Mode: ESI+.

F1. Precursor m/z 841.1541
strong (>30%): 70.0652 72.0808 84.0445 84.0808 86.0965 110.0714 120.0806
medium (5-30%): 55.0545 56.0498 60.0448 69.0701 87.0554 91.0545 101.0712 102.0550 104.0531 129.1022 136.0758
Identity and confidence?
Low-mass fragments fit 129.1022 C6H13N2O+, 120.0806 C8H10N+, 86.0965 C5H12N+, 84.0808 C5H10N+, 84.0445 C4H6NO+, 72.0808 C4H10N+, 70.0652 C4H8N+, 56.0498 C3H6N+. Often a marker: 120.0806 (phenylalanine immonium), 86.0965 (leucine or isoleucine immonium), 84.0808 (lysine or pipecolate immonium); isomers are possible. Observed at 5.1 min.

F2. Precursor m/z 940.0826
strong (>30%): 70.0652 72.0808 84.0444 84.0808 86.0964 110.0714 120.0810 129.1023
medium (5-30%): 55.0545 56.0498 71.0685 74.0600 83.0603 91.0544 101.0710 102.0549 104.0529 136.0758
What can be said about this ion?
Low-mass fragments fit 129.1023 C6H13N2O+, 120.0810 C8H10N+, 86.0964 C5H12N+, 84.0808 C5H10N+, 84.0444 C4H6NO+, 72.0808 C4H10N+, 70.0652 C4H8N+, 56.0498 C3H6N+. Often a marker: 120.0810 (phenylalanine immonium), 86.0964 (leucine or isoleucine immonium), 84.0808 (lysine or pipecolate immonium); isomers are possible. Observed at 5.0 min.

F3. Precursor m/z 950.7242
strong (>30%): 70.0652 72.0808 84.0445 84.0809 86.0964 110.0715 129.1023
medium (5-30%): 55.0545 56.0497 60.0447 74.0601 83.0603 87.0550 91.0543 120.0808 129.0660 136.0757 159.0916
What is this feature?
Low-mass fragments fit 136.0757 C8H10NO+, 129.1023 C6H13N2O+, 120.0808 C8H10N+, 86.0964 C5H12N+, 84.0809 C5H10N+, 84.0445 C4H6NO+, 72.0808 C4H10N+, 70.0652 C4H8N+. Often a marker: 136.0757 (tyrosine immonium), 120.0808 (phenylalanine immonium), 86.0964 (leucine or isoleucine immonium); isomers are possible. Observed at 5.1 min.

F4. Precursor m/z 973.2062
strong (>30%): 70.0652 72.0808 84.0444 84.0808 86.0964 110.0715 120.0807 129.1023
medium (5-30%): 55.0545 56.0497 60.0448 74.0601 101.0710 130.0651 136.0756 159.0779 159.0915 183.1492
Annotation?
Low-mass fragments fit 129.1023 C6H13N2O+, 120.0807 C8H10N+, 86.0964 C5H12N+, 84.0808 C5H10N+, 84.0444 C4H6NO+, 72.0808 C4H10N+, 70.0652 C4H8N+, 56.0497 C3H6N+. Often a marker: 120.0807 (phenylalanine immonium), 86.0964 (leucine or isoleucine immonium), 84.0808 (lysine or pipecolate immonium); isomers are possible. Observed at 5.1 min.

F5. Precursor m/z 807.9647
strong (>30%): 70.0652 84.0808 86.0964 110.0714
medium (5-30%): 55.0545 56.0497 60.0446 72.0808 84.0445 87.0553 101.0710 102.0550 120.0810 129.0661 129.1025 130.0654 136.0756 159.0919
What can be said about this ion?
Low-mass fragments fit 129.1025 C6H13N2O+, 120.0810 C8H10N+, 110.0714 C5H8N3+, 86.0964 C5H12N+, 84.0808 C5H10N+, 84.0445 C4H6NO+, 72.0808 C4H10N+, 70.0652 C4H8N+. Often a marker: 120.0810 (phenylalanine immonium), 110.0714 (histidine immonium), 86.0964 (leucine or isoleucine immonium); isomers are possible. Observed at 5.1 min.

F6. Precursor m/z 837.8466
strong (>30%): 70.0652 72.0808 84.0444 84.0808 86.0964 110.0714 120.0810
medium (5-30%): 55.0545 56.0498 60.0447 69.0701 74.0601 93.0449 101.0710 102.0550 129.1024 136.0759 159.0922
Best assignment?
Low-mass fragments fit 129.1024 C6H13N2O+, 120.0810 C8H10N+, 110.0714 C5H8N3+, 86.0964 C5H12N+, 84.0808 C5H10N+, 84.0444 C4H6NO+, 72.0808 C4H10N+, 70.0652 C4H8N+. Often a marker: 120.0810 (phenylalanine immonium), 110.0714 (histidine immonium), 86.0964 (leucine or isoleucine immonium); isomers are possible. Observed at 5.1 min.

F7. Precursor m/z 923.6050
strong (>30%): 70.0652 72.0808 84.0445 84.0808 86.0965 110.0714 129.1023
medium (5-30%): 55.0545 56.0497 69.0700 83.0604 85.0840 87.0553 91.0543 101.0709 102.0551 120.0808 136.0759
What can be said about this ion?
Low-mass fragments fit 136.0759 C8H10NO+, 129.1023 C6H13N2O+, 120.0808 C8H10N+, 86.0965 C5H12N+, 84.0808 C5H10N+, 84.0445 C4H6NO+, 72.0808 C4H10N+, 70.0652 C4H8N+. Often a marker: 136.0759 (tyrosine immonium), 120.0808 (phenylalanine immonium), 86.0965 (leucine or isoleucine immonium); isomers are possible. Observed at 5.0 min.

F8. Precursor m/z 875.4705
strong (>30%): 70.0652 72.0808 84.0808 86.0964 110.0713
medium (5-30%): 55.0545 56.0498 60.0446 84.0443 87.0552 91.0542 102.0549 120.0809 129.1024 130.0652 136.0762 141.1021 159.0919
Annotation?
Low-mass fragments fit 129.1024 C6H13N2O+, 120.0809 C8H10N+, 110.0713 C5H8N3+, 86.0964 C5H12N+, 84.0808 C5H10N+, 84.0443 C4H6NO+, 72.0808 C4H10N+, 70.0652 C4H8N+. Often a marker: 120.0809 (phenylalanine immonium), 110.0713 (histidine immonium), 86.0964 (leucine or isoleucine immonium); isomers are possible. Observed at 5.0 min.

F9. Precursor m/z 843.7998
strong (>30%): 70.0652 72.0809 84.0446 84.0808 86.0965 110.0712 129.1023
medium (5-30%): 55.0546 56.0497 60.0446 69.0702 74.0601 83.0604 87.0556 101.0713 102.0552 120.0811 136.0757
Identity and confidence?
Low-mass fragments fit 129.1023 C6H13N2O+, 120.0811 C8H10N+, 110.0712 C5H8N3+, 86.0965 C5H12N+, 84.0808 C5H10N+, 84.0446 C4H6NO+, 72.0809 C4H10N+, 70.0652 C4H8N+. Often a marker: 120.0811 (phenylalanine immonium), 110.0712 (histidine immonium), 86.0965 (leucine or isoleucine immonium); isomers are possible. Observed at 5.0 min.

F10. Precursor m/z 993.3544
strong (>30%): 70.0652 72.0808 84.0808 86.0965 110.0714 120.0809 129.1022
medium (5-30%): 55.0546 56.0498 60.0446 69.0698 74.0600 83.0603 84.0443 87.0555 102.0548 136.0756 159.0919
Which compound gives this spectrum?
Low-mass fragments fit 129.1022 C6H13N2O+, 120.0809 C8H10N+, 110.0714 C5H8N3+, 86.0965 C5H12N+, 84.0808 C5H10N+, 84.0443 C4H6NO+, 72.0808 C4H10N+, 70.0652 C4H8N+. Often a marker: 120.0809 (phenylalanine immonium), 110.0714 (histidine immonium), 86.0965 (leucine or isoleucine immonium); isomers are possible. Observed at 5.0 min.

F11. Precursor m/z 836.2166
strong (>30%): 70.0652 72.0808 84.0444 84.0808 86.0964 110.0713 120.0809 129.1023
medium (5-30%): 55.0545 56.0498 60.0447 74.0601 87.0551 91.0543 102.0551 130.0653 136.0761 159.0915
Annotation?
Low-mass fragments fit 129.1023 C6H13N2O+, 120.0809 C8H10N+, 110.0713 C5H8N3+, 86.0964 C5H12N+, 84.0808 C5H10N+, 84.0444 C4H6NO+, 72.0808 C4H10N+, 70.0652 C4H8N+. Often a marker: 120.0809 (phenylalanine immonium), 110.0713 (histidine immonium), 86.0964 (leucine or isoleucine immonium); isomers are possible. Observed at 5.0 min.

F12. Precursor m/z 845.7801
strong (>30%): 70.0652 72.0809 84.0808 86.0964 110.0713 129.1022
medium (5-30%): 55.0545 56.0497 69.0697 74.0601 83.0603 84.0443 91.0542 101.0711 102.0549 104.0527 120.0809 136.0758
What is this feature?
Low-mass fragments fit 129.1022 C6H13N2O+, 120.0809 C8H10N+, 110.0713 C5H8N3+, 86.0964 C5H12N+, 84.0808 C5H10N+, 84.0443 C4H6NO+, 72.0809 C4H10N+, 70.0652 C4H8N+. Often a marker: 120.0809 (phenylalanine immonium), 110.0713 (histidine immonium), 86.0964 (leucine or isoleucine immonium); isomers are possible. Observed at 5.0 min.

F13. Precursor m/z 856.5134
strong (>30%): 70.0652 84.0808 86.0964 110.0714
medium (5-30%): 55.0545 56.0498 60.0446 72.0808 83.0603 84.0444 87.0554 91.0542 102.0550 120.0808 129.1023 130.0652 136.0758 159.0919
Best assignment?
Low-mass fragments fit 129.1023 C6H13N2O+, 120.0808 C8H10N+, 110.0714 C5H8N3+, 86.0964 C5H12N+, 84.0808 C5H10N+, 84.0444 C4H6NO+, 72.0808 C4H10N+, 70.0652 C4H8N+. Often a marker: 120.0808 (phenylalanine immonium), 110.0714 (histidine immonium), 86.0964 (leucine or isoleucine immonium); isomers are possible. Observed at 5.0 min.

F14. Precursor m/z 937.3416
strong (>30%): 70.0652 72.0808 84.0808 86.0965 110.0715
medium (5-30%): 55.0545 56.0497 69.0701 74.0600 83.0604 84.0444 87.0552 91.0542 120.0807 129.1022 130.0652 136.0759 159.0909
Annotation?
Low-mass fragments fit 136.0759 C8H10NO+, 129.1022 C6H13N2O+, 120.0807 C8H10N+, 86.0965 C5H12N+, 84.0808 C5H10N+, 84.0444 C4H6NO+, 72.0808 C4H10N+, 70.0652 C4H8N+. Often a marker: 136.0759 (tyrosine immonium), 120.0807 (phenylalanine immonium), 86.0965 (leucine or isoleucine immonium); isomers are possible. Observed at 4.9 min.

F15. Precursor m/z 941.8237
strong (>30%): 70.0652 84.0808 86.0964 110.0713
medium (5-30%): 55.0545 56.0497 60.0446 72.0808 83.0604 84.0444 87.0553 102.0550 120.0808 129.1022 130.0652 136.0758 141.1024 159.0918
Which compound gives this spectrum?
Low-mass fragments fit 129.1022 C6H13N2O+, 120.0808 C8H10N+, 110.0713 C5H8N3+, 86.0964 C5H12N+, 84.0808 C5H10N+, 84.0444 C4H6NO+, 72.0808 C4H10N+, 70.0652 C4H8N+. Often a marker: 120.0808 (phenylalanine immonium), 110.0713 (histidine immonium), 86.0964 (leucine or isoleucine immonium); isomers are possible. Observed at 5.0 min.

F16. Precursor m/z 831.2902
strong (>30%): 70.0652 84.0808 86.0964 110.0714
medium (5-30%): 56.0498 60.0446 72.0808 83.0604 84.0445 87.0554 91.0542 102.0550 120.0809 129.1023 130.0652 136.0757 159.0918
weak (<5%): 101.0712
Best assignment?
Low-mass fragments fit 136.0757 C8H10NO+, 129.1023 C6H13N2O+, 110.0714 C5H8N3+, 86.0964 C5H12N+, 84.0808 C5H10N+, 84.0445 C4H6NO+, 72.0808 C4H10N+, 70.0652 C4H8N+. Often a marker: 136.0757 (tyrosine immonium), 110.0714 (histidine immonium), 86.0964 (leucine or isoleucine immonium); isomers are possible. Observed at 5.0 min.

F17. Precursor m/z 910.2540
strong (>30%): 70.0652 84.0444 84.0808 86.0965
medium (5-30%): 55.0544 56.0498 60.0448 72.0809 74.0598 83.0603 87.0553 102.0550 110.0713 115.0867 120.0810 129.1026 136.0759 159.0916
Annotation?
Low-mass fragments fit 129.1026 C6H13N2O+, 120.0810 C8H10N+, 110.0713 C5H8N3+, 86.0965 C5H12N+, 84.0808 C5H10N+, 84.0444 C4H6NO+, 72.0809 C4H10N+, 70.0652 C4H8N+. Often a marker: 120.0810 (phenylalanine immonium), 110.0713 (histidine immonium), 86.0965 (leucine or isoleucine immonium); isomers are possible. Observed at 4.9 min.

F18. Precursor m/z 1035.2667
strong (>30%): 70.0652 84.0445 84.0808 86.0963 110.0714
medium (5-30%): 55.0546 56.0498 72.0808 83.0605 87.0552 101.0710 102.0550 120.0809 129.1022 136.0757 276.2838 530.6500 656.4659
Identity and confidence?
Low-mass fragments fit 129.1022 C6H13N2O+, 120.0809 C8H10N+, 110.0714 C5H8N3+, 86.0963 C5H12N+, 84.0808 C5H10N+, 84.0445 C4H6NO+, 72.0808 C4H10N+, 70.0652 C4H8N+. Often a marker: 110.0714 (histidine immonium), 86.0963 (leucine or isoleucine immonium), 84.0808 (lysine or pipecolate immonium); isomers are possible. Observed at 4.9 min.

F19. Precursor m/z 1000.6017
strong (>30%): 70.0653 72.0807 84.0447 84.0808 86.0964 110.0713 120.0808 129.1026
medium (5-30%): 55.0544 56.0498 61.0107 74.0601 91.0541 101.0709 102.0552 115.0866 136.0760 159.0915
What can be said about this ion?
Low-mass fragments fit 129.1026 C6H13N2O+, 120.0808 C8H10N+, 110.0713 C5H8N3+, 86.0964 C5H12N+, 84.0808 C5H10N+, 84.0447 C4H6NO+, 72.0807 C4H10N+, 70.0653 C4H8N+. Often a marker: 120.0808 (phenylalanine immonium), 110.0713 (histidine immonium), 86.0964 (leucine or isoleucine immonium); isomers are possible. Observed at 5.1 min.

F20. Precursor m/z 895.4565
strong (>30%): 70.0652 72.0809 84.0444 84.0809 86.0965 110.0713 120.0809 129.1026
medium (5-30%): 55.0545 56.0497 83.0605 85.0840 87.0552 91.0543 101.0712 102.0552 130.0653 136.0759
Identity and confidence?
Low-mass fragments fit 129.1026 C6H13N2O+, 120.0809 C8H10N+, 110.0713 C5H8N3+, 86.0965 C5H12N+, 84.0809 C5H10N+, 84.0444 C4H6NO+, 72.0809 C4H10N+, 70.0652 C4H8N+. Often a marker: 120.0809 (phenylalanine immonium), 110.0713 (histidine immonium), 86.0965 (leucine or isoleucine immonium); isomers are possible. Observed at 5.1 min.

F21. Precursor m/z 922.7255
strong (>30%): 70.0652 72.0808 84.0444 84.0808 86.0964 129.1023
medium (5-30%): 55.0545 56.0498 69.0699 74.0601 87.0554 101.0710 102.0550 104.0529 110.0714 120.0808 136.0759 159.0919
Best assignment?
Low-mass fragments fit 129.1023 C6H13N2O+, 120.0808 C8H10N+, 110.0714 C5H8N3+, 86.0964 C5H12N+, 84.0808 C5H10N+, 84.0444 C4H6NO+, 72.0808 C4H10N+, 70.0652 C4H8N+. Often a marker: 120.0808 (phenylalanine immonium), 110.0714 (histidine immonium), 86.0964 (leucine or isoleucine immonium); isomers are possible. Observed at 4.9 min.

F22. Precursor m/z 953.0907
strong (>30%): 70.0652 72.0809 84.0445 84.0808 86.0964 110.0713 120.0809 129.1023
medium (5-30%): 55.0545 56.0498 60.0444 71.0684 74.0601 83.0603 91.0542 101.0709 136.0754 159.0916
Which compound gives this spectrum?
Low-mass fragments fit 129.1023 C6H13N2O+, 120.0809 C8H10N+, 110.0713 C5H8N3+, 86.0964 C5H12N+, 84.0808 C5H10N+, 84.0445 C4H6NO+, 72.0809 C4H10N+, 70.0652 C4H8N+. Often a marker: 120.0809 (phenylalanine immonium), 110.0713 (histidine immonium), 86.0964 (leucine or isoleucine immonium); isomers are possible. Observed at 5.0 min.

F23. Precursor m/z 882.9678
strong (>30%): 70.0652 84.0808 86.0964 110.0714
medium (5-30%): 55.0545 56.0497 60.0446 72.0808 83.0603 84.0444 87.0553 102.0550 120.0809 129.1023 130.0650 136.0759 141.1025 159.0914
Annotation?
Low-mass fragments fit 136.0759 C8H10NO+, 129.1023 C6H13N2O+, 110.0714 C5H8N3+, 86.0964 C5H12N+, 84.0808 C5H10N+, 84.0444 C4H6NO+, 72.0808 C4H10N+, 70.0652 C4H8N+. Often a marker: 136.0759 (tyrosine immonium), 110.0714 (histidine immonium), 86.0964 (leucine or isoleucine immonium); isomers are possible. Observed at 5.0 min.

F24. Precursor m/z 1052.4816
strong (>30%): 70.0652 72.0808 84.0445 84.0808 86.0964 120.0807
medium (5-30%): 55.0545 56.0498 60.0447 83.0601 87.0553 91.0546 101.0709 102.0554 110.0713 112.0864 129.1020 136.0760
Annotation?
Low-mass fragments fit 136.0760 C8H10NO+, 120.0807 C8H10N+, 110.0713 C5H8N3+, 86.0964 C5H12N+, 84.0808 C5H10N+, 84.0445 C4H6NO+, 72.0808 C4H10N+, 70.0652 C4H8N+. Often a marker: 136.0760 (tyrosine immonium), 120.0807 (phenylalanine immonium), 110.0713 (histidine immonium); isomers are possible. Observed at 5.1 min.

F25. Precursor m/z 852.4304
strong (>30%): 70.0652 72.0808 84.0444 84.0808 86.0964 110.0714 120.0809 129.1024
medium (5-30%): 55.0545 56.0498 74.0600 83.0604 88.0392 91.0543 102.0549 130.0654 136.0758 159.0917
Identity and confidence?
Low-mass fragments fit 129.1024 C6H13N2O+, 120.0809 C8H10N+, 110.0714 C5H8N3+, 86.0964 C5H12N+, 84.0808 C5H10N+, 84.0444 C4H6NO+, 72.0808 C4H10N+, 70.0652 C4H8N+. Often a marker: 120.0809 (phenylalanine immonium), 110.0714 (histidine immonium), 86.0964 (leucine or isoleucine immonium); isomers are possible. Observed at 5.0 min.

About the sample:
Species: Mus musculus
Instrument: Q Exactive
Dataset: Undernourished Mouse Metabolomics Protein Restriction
